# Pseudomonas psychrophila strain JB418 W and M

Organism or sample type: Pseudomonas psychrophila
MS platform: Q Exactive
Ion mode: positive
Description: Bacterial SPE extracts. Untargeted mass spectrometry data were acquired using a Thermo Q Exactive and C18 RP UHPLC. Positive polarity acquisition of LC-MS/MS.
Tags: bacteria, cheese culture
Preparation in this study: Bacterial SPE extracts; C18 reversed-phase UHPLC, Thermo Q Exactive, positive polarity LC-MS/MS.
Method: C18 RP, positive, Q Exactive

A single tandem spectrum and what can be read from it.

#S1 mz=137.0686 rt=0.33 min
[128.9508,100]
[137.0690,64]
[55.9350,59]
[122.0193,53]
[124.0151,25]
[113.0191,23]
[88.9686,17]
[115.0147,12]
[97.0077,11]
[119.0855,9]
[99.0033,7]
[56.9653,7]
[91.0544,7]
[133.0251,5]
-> The ion is C5H10N2NaO+. Another ion of the same compound would help confirm this. Much of the strong signal is not assigned to this ion.
